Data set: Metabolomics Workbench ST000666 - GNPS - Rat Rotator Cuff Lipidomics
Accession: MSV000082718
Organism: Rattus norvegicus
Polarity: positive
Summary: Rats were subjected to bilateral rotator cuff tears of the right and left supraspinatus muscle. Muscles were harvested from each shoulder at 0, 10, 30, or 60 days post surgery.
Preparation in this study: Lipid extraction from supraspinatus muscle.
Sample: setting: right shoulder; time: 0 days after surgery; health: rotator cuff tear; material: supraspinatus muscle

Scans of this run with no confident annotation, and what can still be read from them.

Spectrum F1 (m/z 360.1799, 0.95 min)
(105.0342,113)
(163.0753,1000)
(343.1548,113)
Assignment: Tentatively Di(propylene glycol) dibenzoate, CC(COCC(C)OC(=O)c1ccccc1)OC(=O)c1ccccc1 or a related isomer (C20H22O5, [M+NH4]+). (p = 0.64).
Possible structures for C20H22O5 [M+NH4]+ (probability): 29% Di(propylene glycol) dibenzoate, CC(COCC(C)OC(=O)c1ccccc1)OC(=O)c1ccccc1 | 10% 2-(2-benzoyloxypropoxy)propyl benzoate, CC(COC(=O)c1ccccc1)OCC(C)OC(=O)c1ccccc1 | 8% 2-(1-benzoyloxypropan-2-yloxy)propyl benzoate, CC(COC(=O)c1ccccc1)OC(C)COC(=O)c1ccccc1 | 7% 3-(3-benzoyloxypropoxy)propyl benzoate, O=C(OCCCOCCCOC(=O)c1ccccc1)c1ccccc1 | 46% not listed
Assigned peaks: m/z 105.0342 C7H5O+ | m/z 163.0753 C10H11O2+ | m/z 343.1548 C20H23O5+

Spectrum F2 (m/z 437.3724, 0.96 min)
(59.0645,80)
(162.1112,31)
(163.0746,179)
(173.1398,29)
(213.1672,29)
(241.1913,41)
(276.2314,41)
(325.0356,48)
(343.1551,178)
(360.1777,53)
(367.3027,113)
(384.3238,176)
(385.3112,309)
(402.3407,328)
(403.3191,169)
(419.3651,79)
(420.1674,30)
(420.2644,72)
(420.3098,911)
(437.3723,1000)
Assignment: Ion formula probably C26H49N2O3+. This scan alone may not settle the call.

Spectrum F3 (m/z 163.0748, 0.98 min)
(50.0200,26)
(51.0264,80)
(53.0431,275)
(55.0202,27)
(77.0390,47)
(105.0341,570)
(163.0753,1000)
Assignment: Ion formula probably C10H11O2+. May be an in-source fragment. (p = 0.80).
Assigned peaks: m/z 77.0390 C6H5+ | m/z 105.0341 C7H5O+ | m/z 163.0753 C10H11O2+ (precursor)

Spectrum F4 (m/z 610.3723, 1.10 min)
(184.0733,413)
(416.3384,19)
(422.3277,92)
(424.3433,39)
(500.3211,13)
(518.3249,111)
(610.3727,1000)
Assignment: Probably PC 21:1;O2, C29H56NO10P, as [M+H]+. (p = 0.72).
Assigned peaks: m/z 184.0733 C5H15NO4P+ | m/z 416.3384 C23H46NO5+ | m/z 422.3277 C25H44NO4+ | m/z 424.3433 C25H46NO4+ | m/z 518.3249 C26H49NO7P+ | m/z 610.3727 C29H57NO10P+ (precursor)

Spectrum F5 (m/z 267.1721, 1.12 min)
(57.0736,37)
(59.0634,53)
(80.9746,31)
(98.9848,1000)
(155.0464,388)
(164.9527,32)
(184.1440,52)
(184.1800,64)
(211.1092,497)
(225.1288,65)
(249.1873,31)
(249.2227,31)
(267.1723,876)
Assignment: Ion formula probably C12H28O4P+. This scan alone may not settle the call. (p = 0.71).
Possible structures for C12H27O4P [M+H]+ (probability): 21% Tributyl phosphate, CCCCOP(=O)(OCCCC)OCCCC | 79% not listed
Assigned peaks: m/z 98.9848 H4O4P+ | m/z 155.0464 C4H12O4P+ | m/z 211.1092 C8H20O4P+ | m/z 267.1723 C12H28O4P+ (precursor)

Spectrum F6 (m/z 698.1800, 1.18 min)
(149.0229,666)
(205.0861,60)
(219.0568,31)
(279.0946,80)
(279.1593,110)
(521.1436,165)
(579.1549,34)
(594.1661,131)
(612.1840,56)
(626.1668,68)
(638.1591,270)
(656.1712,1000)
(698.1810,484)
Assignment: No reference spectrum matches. No confident formula. Losses from the precursor: C2H2O to 656.1712, C2H4O2 to 638.1591.

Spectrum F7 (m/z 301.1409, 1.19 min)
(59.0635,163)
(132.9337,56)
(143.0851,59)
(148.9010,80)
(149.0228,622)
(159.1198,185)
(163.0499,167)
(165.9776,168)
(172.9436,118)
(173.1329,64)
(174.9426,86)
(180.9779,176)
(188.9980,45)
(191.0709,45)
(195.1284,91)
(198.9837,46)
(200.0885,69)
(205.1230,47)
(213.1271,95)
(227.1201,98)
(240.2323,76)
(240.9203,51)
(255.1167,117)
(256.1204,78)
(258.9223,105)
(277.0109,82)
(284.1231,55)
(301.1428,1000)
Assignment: Ion formula probably C16H22NaO4+.

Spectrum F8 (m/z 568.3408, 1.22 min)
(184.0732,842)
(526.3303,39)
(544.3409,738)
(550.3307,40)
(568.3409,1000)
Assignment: Tentatively the lipid LPC 22:6 (C30H50NO7P, [M+H]+). (p = 0.52).
Assigned peaks: m/z 184.0732 C5H15NO4P+ | m/z 526.3303 C28H49NO6P+ | m/z 550.3307 C30H49NO6P+ | m/z 568.3409 C30H51NO7P+ (precursor)

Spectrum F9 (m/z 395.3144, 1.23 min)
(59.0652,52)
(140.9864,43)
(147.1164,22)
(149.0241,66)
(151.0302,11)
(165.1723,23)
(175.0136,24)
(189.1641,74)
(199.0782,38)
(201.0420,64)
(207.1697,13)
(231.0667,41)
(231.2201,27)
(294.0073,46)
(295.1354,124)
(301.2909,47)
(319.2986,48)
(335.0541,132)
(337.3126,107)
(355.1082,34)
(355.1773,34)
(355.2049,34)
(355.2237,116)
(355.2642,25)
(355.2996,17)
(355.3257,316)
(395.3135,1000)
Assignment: Ion formula probably C22H44NaO4+. This ion alone may not settle the call.

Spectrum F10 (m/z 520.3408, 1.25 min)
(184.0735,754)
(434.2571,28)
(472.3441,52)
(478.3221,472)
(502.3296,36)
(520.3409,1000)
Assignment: C26H51NO7P+; most likely C26H50NO7P as [M+H]+. No structure assigned. Class: Glycerophospholipids. (p = 0.79).
Assigned peaks: m/z 184.0735 C5H15NO4P+ | m/z 502.3296 C26H49NO6P+ | m/z 520.3409 C26H51NO7P+ (precursor)

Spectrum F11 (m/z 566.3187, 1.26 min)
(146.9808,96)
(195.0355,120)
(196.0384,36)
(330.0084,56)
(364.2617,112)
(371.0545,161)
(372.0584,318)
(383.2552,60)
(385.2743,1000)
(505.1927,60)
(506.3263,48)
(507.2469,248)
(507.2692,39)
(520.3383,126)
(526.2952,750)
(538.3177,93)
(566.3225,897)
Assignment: C28H50NNaO7P+; most likely C28H50NO7P as [M+Na]+. No structure assigned. Class: Glycerophospholipids. This scan alone may not settle the call. (p = 0.85).
Assigned peaks: m/z 385.2743 C25H37O3+ | m/z 506.3263 C25H49NO7P+ | m/z 507.2469 C25H41NaO7P+ | m/z 566.3225 C28H50NNaO7P+ (precursor)

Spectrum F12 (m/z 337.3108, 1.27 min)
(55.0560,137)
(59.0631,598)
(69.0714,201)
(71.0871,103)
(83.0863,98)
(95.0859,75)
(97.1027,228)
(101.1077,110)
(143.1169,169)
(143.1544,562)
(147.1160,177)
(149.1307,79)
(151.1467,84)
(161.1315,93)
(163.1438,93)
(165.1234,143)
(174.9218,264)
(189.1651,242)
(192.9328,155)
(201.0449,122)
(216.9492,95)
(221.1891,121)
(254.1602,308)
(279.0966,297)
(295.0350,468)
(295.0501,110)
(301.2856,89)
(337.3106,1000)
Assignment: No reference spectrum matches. No confident formula. Low-mass fragments fit 101.1077 C5H13N2+, 95.0859 C7H11+, 83.0863 C6H11+.

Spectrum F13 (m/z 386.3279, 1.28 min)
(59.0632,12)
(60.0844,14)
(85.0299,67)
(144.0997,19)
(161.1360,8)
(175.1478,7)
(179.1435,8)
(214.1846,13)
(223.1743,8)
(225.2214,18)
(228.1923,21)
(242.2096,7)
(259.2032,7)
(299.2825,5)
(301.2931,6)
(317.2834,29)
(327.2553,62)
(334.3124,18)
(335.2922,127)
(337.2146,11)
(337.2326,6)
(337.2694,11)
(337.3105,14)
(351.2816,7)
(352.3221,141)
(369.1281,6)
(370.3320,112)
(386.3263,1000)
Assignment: Ion formula probably C22H44NO4+.

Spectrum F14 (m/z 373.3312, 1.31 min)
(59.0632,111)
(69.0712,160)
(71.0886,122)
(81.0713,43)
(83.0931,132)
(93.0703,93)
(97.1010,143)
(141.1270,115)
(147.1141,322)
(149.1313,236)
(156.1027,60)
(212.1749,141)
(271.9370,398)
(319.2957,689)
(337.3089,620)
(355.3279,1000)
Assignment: Ion formula probably C22H45O4+.

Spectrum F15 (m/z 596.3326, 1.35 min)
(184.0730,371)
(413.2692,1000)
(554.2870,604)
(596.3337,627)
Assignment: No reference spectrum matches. Formula candidates: C33H46N3O7+ (95% of fragment height). Losses from the precursor: C3H6 to 554.2870.

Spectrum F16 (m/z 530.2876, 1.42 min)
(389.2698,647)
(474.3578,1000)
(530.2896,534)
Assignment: Ion formula probably C26H45NO8P+.

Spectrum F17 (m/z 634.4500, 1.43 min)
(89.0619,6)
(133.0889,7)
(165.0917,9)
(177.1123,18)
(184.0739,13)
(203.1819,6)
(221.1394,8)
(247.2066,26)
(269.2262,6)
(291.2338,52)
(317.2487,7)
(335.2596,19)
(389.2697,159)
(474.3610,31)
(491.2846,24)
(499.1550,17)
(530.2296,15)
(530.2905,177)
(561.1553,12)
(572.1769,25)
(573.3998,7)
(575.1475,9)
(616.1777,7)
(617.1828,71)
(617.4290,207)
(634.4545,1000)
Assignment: Ion formula probably C33H64NO10+. This scan alone may not settle the call.

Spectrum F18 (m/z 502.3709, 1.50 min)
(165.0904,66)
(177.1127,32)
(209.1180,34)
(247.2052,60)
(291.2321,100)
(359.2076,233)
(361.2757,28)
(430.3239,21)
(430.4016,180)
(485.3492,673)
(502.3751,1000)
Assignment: Tentatively CCCCCCC(C)(C)c1ccc(OCCOCCOCCOCCOCCOCCO)cc1 or a related isomer (C27H48O7, [M+NH4]+). (p = 0.51).
Possible structures for C27H48O7 [M+NH4]+ (probability): 23% CCCCCCC(C)(C)c1ccc(OCCOCCOCCOCCOCCOCCO)cc1 | 19% CCCCCCCCCc1ccc(OCCOCCOCCOCCOCCOCCO)cc1 | 58% not listed
Assigned peaks: m/z 165.0904 C10H13O2+ | m/z 209.1180 C12H17O3+ | m/z 247.2052 C17H27O+ | m/z 359.2076 C18H31O7+ | m/z 485.3492 C27H49O7+ | m/z 502.3751 C27H52NO7+ (precursor)

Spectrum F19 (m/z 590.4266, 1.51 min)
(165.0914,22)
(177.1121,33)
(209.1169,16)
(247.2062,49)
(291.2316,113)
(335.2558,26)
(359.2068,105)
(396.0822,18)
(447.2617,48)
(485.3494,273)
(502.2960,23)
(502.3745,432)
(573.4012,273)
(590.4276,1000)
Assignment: Ion formula probably C31H60NO9+. (p = 0.56).
Assigned peaks: m/z 165.0914 C10H13O2+ | m/z 247.2062 C17H27O+ | m/z 291.2316 C19H31O2+ | m/z 359.2068 C18H31O7+ | m/z 485.3494 C27H49O7+ | m/z 502.3745 C27H52NO7+ | m/z 573.4012 C31H57O9+ | m/z 590.4276 C31H60NO9+ (precursor)
